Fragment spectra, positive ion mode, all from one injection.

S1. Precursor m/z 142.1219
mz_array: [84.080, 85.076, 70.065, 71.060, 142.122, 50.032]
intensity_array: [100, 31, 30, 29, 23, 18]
annotation: ["C5H10N+ loss of C3H6O", null, "C4H8N+ loss of C4H8O", null, "C8H16NO+ (precursor)", null]
Which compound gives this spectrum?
Ion C8H16NO+, likely [M+H]+ of C8H15NO; structure open. The spectrum may be mixed. RT 211 s. Collision energy 35.
Possible structures for C8H15NO [M+H]+ (probability): Hygrine, CC(=O)CC1CCCN1C (0.16); Pelletierine, CC(=O)CC1CCCCN1 (0.08); none of these (0.76)

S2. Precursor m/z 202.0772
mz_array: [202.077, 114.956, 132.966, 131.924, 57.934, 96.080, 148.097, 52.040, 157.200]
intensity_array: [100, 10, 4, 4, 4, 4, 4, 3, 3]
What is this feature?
Likely inorganic or metal-containing ion. This scan alone may not settle the call. RT 210 s. Collision energy 35.

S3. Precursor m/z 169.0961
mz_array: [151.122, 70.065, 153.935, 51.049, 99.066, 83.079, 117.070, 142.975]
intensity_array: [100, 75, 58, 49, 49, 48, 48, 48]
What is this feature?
Composition C8H13N2O2+; not identified further. This scan alone may not settle the call. Much of the strong signal is not assigned to this ion. The spectrum may be mixed. RT 211 s. Collision energy 35.

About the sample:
Species: Homo sapiens
Mass spectrometer: Obitrap ID-X Tribrid
Method: HILIC, positive ESI, metabolomics
Time: 219 days post-mortem
Material: tibial bone
Decomposition stage: Skeletonised
Clinical group: deceased body donor
Data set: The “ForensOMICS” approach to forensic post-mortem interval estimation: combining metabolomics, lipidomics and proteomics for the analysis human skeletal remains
